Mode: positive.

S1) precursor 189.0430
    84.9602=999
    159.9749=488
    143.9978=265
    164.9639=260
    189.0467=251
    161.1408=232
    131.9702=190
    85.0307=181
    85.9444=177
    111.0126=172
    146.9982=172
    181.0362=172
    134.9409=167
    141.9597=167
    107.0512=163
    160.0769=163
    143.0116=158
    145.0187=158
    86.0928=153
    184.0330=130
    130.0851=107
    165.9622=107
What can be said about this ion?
No confident formula. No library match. Retention time: 0.9 min.

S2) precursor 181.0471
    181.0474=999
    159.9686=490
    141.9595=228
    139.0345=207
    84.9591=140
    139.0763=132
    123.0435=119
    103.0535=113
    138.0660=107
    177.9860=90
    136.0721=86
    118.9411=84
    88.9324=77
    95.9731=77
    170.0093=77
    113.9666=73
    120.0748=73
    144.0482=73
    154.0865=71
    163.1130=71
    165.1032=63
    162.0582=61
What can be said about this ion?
No confident formula. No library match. Retention time: 1.5 min.

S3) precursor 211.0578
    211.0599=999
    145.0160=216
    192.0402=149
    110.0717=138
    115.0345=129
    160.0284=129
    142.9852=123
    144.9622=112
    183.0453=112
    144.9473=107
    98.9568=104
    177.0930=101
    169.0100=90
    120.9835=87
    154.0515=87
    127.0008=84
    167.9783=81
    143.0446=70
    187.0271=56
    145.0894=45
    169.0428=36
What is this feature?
Precursor loses C3H6 to 169.0100. Fragments with one fitting formula: 143.0446 C5H7N2O3+. No confident formula. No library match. Retention time: 1.7 min.

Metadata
Species: Homo sapiens
Mass spectrometer: maXis 4G
Preparation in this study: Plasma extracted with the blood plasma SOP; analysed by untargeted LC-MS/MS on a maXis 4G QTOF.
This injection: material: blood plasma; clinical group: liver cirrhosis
Study: Nobel twin study blood plasma
Tags: blood, serum, twins, NAFLD, Cirrhosis
Repository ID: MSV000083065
